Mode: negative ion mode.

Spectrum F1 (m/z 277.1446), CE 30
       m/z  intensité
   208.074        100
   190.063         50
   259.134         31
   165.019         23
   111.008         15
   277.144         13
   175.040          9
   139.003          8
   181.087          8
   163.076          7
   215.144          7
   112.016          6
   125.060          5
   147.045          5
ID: Tentatively CC(C)=CCC1=C(O)C(O)(CC=C(C)C)C(=O)CC1=O (C16H22O4, [M-H]-). Confidence 0.68.
Fragment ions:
277.144: precursor
259.134: C16H19O3- loss of H2O
215.144: C15H19O- loss of CH2O3
208.074: C11H12O4-•
190.063: C11H10O3-•
181.087: C10H13O3- loss of C6H8O
175.040: C10H7O3- loss of C6H14O
165.019: C8H5O4- loss of C8H16
163.076: C10H11O2- loss of C6H10O2
147.045: C9H7O2- loss of C7H14O2
125.060: C7H9O2- loss of C9H12O2
111.008: C5H3O3- loss of C11H18O
Ranked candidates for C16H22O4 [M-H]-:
CC(C)=CCC1=C(O)C(O)(CC=C(C)C)C(=O)CC1=O: 68%
other: 32%

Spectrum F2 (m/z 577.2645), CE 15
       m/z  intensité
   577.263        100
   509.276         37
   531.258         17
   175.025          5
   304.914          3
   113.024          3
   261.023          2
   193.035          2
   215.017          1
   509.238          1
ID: Precursor loses CH2O2 to 531.258. Small ions: 113.024 C5H5O3-.

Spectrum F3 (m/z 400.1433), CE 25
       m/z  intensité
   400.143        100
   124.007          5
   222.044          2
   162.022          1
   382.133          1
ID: Ion C18H26NO7S-, likely [M-H]- of C18H27NO7S; structure open. This scan alone may not settle the call. Confidence 0.89.
Fragment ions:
400.143: precursor
382.133: C18H24NO6S- loss of H2O
222.044: C7H12NO5S- loss of C11H14O2
162.022: C5H8NO3S-
124.007: C2H6NO3S-

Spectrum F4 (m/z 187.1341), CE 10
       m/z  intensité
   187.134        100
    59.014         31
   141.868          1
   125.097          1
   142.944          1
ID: Tentatively 3-Hydroxydecanoic acid, CCCCCCCC(O)CC(=O)O (C10H20O3, [M-H]-). Confidence 0.65.
Fragment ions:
187.134: precursor
125.097: C8H13O- loss of C2H6O2
59.014: C2H3O2- loss of C8H16O
Ranked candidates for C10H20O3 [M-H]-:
3-Hydroxydecanoic acid, CCCCCCCC(O)CC(=O)O: 65%
other: 35%

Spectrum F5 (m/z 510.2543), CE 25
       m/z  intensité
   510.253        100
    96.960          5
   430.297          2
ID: Ion C26H40NO7S-, likely [M-H]- of C26H41NO7S; structure open. Confidence 0.99.
Fragment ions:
510.253: precursor
430.297: C26H40NO4- loss of SO3
96.960: HO4S-
Ranked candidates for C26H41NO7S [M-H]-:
CC(CCC(=O)NCC(=O)O)C1CCC2C3CC=C4CC(OS(=O)(=O)O)CCC4(C)C3CCC12C: 49%
other: 51%

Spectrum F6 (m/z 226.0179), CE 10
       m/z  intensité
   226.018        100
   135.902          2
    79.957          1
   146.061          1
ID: Ion formula probably C9H8NO4S-. Confidence 0.53.
Fragment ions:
226.018: precursor
146.061: C9H8NO- loss of SO3

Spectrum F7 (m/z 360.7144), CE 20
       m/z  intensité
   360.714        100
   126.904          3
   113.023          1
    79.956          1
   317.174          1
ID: Likely inorganic or metal-containing ion. This scan alone may not settle the call. Confidence 0.76.

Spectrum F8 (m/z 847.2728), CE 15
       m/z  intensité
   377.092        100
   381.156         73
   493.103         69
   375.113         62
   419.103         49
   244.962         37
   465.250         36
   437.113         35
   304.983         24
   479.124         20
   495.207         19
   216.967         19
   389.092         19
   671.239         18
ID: Precursor loses C6H8O6 to 671.239.

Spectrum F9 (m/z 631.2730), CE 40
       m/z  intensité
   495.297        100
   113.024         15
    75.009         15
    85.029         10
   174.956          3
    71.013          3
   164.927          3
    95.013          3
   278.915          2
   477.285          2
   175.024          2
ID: Small ions: 113.024 C5H5O3-, 85.029 C4H5O2-, 75.009 C2H3O3-. Commonly read as 113.024 (hexuronic acid or hexose fragment), though other structures fit.

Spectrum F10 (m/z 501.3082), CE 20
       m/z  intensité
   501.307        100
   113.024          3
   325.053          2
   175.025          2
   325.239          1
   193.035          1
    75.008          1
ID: Small ions: 113.024 C5H5O3-, 75.008 C2H3O3-. Commonly read as 113.024 (hexuronic acid or hexose fragment), though other structures fit.

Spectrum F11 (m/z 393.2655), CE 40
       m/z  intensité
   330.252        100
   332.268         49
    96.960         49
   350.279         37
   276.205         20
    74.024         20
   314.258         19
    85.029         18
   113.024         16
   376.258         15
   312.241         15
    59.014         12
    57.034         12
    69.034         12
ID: Ion formula probably C23H37O5-. Some main peaks are unassigned, so the spectrum may be mixed.

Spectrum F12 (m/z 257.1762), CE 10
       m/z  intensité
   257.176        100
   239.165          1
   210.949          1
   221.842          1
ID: A weak lead: FA 14:1;O2, C14H26O4, [M-H]-.

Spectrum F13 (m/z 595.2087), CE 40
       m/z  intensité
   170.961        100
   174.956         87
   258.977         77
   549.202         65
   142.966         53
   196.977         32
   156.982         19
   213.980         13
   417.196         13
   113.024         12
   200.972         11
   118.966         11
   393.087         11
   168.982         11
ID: Precursor loses CH2O2 to 549.202. Small ions: 113.024 C5H5O3-.

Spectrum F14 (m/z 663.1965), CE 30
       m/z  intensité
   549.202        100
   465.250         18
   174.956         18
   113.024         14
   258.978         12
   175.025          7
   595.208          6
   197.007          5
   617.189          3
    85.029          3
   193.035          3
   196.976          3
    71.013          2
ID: Ranked ion formulas (unconfirmed): C28H39O16S- 0.09. Small ions: 113.024 C5H5O3-.

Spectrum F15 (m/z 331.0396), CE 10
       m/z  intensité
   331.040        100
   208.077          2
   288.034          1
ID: Ion C15H11N2O5S-, likely [M-H]- of C15H12N2O5S; structure open. This scan alone may not settle the call. Confidence 0.82.
Fragment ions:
331.040: precursor
288.034: C14H10NO4S- loss of HNCO
208.077: C14H10NO- loss of CHNO4S
Ranked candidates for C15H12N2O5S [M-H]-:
(11-carbamoylbenzo[b][1]benzazepin-5-yl) hydrogen sulfate, NC(=O)N1c2ccccc2C=C(OS(=O)(=O)O)c2ccccc21: 23%
(5-oxo-6H-benzo[b][1]benzazepine-11-carbonyl)sulfamic acid, O=C1Cc2ccccc2N(C(=O)NS(=O)(=O)O)c2ccccc21: 5%
other: 72%

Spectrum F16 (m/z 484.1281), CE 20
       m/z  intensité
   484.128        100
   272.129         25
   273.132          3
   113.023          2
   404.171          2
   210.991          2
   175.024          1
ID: Ranked ion formulas (unconfirmed): C21H26NO10S- 0.37.

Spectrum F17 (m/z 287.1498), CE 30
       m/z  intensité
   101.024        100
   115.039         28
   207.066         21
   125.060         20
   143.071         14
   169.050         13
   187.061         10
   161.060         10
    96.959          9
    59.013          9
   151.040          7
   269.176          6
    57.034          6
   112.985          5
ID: Ion formula probably C14H23O6-. Confidence 0.82.
Fragment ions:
207.066: C11H11O4- loss of C3H12O2
187.061: C8H11O5- loss of C6H12O
169.050: C8H9O4- loss of C6H14O2
151.040: C8H7O3- loss of C6H16O3
143.071: C7H11O3- loss of C7H12O3
125.060: C7H9O2- loss of C7H14O4
115.039: C5H7O3- loss of C9H16O3
101.024: C4H5O3- loss of C10H18O3
59.013: C2H3O2-
57.034: C3H5O-

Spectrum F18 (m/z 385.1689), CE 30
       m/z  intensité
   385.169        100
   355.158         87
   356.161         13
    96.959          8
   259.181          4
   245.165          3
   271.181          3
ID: Ion C19H29O6S-, likely [M-H]- of C19H30O6S; structure open. This scan alone may not settle the call. Confidence 0.90.
Fragment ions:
385.169: precursor
355.158: C18H27O5S- loss of CH2O
96.959: HO4S-
Ranked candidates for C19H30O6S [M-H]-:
CC12CCC(OS(=O)(=O)O)CC1=CCC1C2CCC2(C)C(O)C(O)CC12: 9%
CC12CCC3C(CCC4C(O)C(OS(=O)(=O)O)CCC43C)C1CCC2=O: 7%
11-beta-Hydroxyandrosterone-3-sulfate, CC12CC(O)C3C(CCC4CC(OS(=O)(=O)O)CCC43C)C1CCC2=O: 7%
CC12CCC(O)CC1=CC(O)C1C2CCC2(C)C(OS(=O)(=O)O)CCC12: 3%
other: 74%

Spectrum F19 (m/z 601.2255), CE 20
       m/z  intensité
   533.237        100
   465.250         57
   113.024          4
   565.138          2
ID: Ranked ion formulas (unconfirmed): C24H42O15P- 0.24; C26H37N2O14- 0.10.

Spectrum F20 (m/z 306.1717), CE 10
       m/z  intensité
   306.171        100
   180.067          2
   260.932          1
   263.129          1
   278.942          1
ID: Ion C17H24NO4-, likely [M-H]- of C17H25NO4; structure open. Confidence 0.86.
Fragment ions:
306.171: precursor
263.129: C15H19O4- loss of C2H5N
180.067: C9H10NO3- loss of C8H14O
Ranked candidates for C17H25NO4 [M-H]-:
Tyr-C8:0, CCCCCCCC(=O)NC(Cc1ccc(O)cc1)C(=O)O: 36%
other: 64%

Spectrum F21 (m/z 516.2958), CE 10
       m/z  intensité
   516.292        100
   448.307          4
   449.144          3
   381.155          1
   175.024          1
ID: Ion formula probably C27H43NNaO7-. Another ion of the same compound would help confirm this. Confidence 0.83.
Fragment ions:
516.292: precursor
175.024: C6H7O6-

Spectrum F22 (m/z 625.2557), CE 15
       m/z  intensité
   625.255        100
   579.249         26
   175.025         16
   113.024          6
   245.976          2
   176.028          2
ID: Precursor loses CH2O2 to 579.249. Small ions: 113.024 C5H5O3-. Commonly read as 113.024 (hexuronic acid or hexose fragment), though other structures fit.

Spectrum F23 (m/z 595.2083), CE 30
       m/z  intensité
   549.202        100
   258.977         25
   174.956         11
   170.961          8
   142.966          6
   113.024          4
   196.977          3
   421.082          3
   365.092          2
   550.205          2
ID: Ranked ion formulas (unconfirmed): C25H39O14S- 0.09; C28H36ClN2O10- 0.08. Precursor loses CH2O2 to 549.202.

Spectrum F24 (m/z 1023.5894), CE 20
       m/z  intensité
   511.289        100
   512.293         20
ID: Ion formula probably C54H87O18-. Confidence 0.69.
Fragment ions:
511.289: C27H43O9-

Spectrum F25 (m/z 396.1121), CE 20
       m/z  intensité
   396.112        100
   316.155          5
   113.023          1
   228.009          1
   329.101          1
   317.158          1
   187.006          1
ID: Ranked ion formulas (unconfirmed): C18H22NO7S- 0.35. Precursor loses SO3 to 316.155.

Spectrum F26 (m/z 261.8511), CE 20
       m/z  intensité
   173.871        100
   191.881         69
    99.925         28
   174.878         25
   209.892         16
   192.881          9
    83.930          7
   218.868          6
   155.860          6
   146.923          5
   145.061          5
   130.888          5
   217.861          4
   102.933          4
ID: Likely inorganic or metal-containing ion. Confidence 0.80.

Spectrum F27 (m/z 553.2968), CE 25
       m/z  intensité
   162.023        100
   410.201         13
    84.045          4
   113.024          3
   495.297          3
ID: Ranked ion formulas (unconfirmed): C28H45N2O7S- 0.11.

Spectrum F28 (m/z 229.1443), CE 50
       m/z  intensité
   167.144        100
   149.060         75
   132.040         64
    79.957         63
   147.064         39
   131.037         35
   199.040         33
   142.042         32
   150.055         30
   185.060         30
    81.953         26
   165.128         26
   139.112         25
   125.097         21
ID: Ion formula probably C12H21O4-. Some main peaks are unassigned, so the spectrum may be mixed.

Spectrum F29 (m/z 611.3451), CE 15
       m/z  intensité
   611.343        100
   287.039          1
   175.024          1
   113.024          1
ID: Ion formula probably C32H51O11-. Confidence 0.55.
Fragment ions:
611.343: precursor
287.039: C11H11O9-
175.024: C6H7O6-
113.024: C5H5O3-

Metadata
Study organism: Homo sapiens
Data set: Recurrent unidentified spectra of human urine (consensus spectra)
